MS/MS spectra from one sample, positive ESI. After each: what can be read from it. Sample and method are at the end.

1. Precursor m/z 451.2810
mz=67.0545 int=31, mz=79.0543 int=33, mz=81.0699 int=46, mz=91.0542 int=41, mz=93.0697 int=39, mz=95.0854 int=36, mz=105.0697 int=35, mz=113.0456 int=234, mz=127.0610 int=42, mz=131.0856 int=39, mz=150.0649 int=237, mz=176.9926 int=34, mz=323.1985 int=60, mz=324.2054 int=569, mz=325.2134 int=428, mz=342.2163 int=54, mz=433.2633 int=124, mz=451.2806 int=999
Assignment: Best ion formula, uncertain: C27H40NaO4+. This ion alone may not settle the call. (p = 0.50). Elutes at 7.2 min.
Peaks: 67.0545 = C5H7+; 79.0543 = C6H7+; 81.0699 = C6H9+; 91.0542 = C7H7+; 93.0697 = C7H9+; 95.0854 = C7H11+; 105.0697 = C8H9+; 131.0856 = C10H11+; 323.1985 = C20H28NaO2+; 324.2054 = C20H29NaO2+•; 325.2134 = C20H30NaO2+; 451.2806 = C27H40NaO4+ precursor

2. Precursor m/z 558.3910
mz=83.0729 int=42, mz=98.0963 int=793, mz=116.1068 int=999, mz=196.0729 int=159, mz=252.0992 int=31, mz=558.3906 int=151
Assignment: Candidate ion formulas, none certain: C30H57NO6P+ 0.66. The first would be C30H56NO6P as [M+H]+. If C30H57NO6P+: main product ions: 196.0729 C6H15NO4P+, 116.1068 C6H14NO+, 98.0963 C6H12N+. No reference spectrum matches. Elutes at 7.2 min.

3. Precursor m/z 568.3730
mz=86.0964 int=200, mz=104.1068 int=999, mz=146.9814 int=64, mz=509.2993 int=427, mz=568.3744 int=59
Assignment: A weak lead: LPC O-21:3, C29H56NO6P, [M+Na]+. This ion alone may not settle the call. (p = 0.71). Elutes at 7.2 min.
Peaks: 86.0964 = C5H12N+; 104.1068 = C5H14NO+; 146.9814 = C2H5NaO4P+; 509.2993 = C26H47NaO6P+; 568.3744 = C29H56NNaO6P+ precursor

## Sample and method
Source given for the study: environmental samples
Mass spectrometer: Q Exactive
Sample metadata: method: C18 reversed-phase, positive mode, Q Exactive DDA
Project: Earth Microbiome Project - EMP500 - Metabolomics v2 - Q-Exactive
